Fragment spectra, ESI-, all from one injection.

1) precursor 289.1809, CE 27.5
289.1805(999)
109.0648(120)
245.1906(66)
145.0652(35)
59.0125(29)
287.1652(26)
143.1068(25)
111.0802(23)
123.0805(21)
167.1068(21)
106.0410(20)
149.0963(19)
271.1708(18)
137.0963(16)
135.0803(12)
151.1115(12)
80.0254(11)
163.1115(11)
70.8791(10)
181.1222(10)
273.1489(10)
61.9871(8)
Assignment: Neutral losses: H2O to 271.1708, CO2 to 245.1906. Small ions: 80.0254 C3H2N3-.

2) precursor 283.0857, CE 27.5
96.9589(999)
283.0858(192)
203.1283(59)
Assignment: Best ion formula, uncertain: C10H19O7S-.

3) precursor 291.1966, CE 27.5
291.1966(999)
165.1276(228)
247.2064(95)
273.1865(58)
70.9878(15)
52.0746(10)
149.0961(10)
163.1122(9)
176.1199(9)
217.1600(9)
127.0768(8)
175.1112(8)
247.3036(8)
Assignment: Best ion formula, uncertain: C18H27O3-. This spectrum alone may not be enough to confirm it.

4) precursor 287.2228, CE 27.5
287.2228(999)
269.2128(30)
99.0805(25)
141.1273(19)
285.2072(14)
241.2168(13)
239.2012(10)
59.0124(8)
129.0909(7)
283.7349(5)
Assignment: Neutral losses: H2O to 269.2128, CH2O2 to 241.2168.

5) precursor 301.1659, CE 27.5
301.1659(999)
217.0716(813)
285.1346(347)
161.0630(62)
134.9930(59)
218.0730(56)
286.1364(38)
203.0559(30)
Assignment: Ranked ion formulas (unconfirmed): C15H25O6- (score 0.77, explains 58%). If right, neutral C15H26O6, [M-H]-. Under C15H25O6-: fragments: 285.1346 C14H21O6-, 217.0716 C9H13O6-, 134.9930 C3H3O6-.

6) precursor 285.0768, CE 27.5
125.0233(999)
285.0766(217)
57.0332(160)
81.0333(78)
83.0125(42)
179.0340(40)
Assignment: Likely formula C16H14O5 ([M-H]-, ion C16H13O5-).

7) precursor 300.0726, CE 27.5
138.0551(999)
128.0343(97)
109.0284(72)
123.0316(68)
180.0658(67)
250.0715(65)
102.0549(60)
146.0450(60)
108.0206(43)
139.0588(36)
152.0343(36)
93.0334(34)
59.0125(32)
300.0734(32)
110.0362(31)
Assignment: Best ion formula, uncertain: C12H14NO8-.

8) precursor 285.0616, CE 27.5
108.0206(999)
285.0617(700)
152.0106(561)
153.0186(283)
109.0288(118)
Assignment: Neutral losses: C5H8O4 to 153.0186, C6H8O6 to 109.0288. Small ions: 108.0206 C4H2N3O-.

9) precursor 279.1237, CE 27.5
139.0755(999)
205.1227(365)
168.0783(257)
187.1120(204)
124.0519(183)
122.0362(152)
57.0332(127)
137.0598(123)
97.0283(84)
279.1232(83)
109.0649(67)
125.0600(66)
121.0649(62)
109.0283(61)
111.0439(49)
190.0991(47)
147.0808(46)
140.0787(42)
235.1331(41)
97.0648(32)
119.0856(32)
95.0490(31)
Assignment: Best ion formula, uncertain: C15H19O5-. This spectrum alone may not be enough to confirm it.

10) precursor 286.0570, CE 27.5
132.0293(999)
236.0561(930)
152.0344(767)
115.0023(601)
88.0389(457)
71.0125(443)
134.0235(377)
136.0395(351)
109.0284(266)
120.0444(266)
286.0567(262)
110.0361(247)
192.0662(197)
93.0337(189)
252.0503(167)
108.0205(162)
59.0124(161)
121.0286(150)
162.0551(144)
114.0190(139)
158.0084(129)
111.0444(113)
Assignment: Small ions: 110.0361 C4H4N3O-, 108.0205 C4H2N3O-.

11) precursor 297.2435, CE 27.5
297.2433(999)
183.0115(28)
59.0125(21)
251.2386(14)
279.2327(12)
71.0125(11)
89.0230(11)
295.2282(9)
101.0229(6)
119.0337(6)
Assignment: Ion formula C18H33O3-; adduct and structure open.

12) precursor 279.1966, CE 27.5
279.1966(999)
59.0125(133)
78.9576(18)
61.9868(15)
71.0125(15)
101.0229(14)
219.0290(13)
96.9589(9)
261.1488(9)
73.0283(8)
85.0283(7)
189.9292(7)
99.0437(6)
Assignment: Best ion formula, uncertain: C17H27O3-.

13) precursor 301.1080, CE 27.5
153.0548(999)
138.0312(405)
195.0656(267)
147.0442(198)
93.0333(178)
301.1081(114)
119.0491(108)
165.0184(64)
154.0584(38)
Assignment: Likely formula C17H18O5 ([M-H]-, ion C17H17O5-).

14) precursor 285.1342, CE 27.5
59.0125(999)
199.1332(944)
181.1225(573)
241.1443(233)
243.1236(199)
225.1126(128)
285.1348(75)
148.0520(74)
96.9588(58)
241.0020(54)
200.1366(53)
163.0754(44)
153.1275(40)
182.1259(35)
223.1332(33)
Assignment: Neutral losses: C2H2O to 243.1236, CO2 to 241.1443, C2H4O2 to 225.1126, C3H2O3 to 199.1332.

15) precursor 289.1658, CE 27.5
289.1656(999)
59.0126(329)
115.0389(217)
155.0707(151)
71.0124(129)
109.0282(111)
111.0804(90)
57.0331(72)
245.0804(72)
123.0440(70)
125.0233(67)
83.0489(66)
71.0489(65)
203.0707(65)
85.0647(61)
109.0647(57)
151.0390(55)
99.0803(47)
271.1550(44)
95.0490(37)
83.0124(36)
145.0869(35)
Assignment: Best ion formula, uncertain: C14H25O6-.

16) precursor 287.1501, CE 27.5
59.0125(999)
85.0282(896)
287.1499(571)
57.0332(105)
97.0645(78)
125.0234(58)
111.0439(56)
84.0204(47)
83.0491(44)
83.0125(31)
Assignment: Best ion formula, uncertain: C14H23O6-. This spectrum alone may not be enough to confirm it.

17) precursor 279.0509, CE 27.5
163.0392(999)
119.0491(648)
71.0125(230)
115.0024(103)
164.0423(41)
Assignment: Best ion formula, uncertain: C13H11O7-. This spectrum alone may not be enough to confirm it.

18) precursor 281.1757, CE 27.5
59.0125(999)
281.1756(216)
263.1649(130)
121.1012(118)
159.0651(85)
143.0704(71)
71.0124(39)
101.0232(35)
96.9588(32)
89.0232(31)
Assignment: Likely formula C16H26O4 ([M-H]-, ion C16H25O4-).

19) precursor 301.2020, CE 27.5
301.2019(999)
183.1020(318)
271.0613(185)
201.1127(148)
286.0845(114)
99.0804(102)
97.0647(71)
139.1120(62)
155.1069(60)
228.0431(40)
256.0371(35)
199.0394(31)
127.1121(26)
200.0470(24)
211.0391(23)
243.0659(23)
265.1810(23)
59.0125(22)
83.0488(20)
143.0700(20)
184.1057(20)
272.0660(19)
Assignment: Best ion formula, uncertain: C16H29O5-. This spectrum alone may not be enough to confirm it.

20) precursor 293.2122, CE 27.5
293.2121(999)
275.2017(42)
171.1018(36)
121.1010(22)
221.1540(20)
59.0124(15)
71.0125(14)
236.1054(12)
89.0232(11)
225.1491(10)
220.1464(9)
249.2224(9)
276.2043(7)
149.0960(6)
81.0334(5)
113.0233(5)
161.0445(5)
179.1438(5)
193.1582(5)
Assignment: Ion formula C18H29O3-; adduct and structure open.

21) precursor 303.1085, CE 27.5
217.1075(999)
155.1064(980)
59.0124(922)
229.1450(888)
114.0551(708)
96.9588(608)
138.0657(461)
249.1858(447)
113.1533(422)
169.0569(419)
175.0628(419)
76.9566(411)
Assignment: Best ion formula, uncertain: C13H19O8-.

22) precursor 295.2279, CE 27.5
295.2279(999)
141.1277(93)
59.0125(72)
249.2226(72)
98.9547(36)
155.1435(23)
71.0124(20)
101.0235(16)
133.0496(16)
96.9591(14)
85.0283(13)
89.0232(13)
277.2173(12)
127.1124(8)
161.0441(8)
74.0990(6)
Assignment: Best ion formula, uncertain: C18H31O3-. This spectrum alone may not be enough to confirm it.

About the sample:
Organism listed for the study: Portulaca oleracea
Acquired on: Q Exactive
Title: Reference metabolome of Portulaca oleracea, several tissues, redundant spectra removed
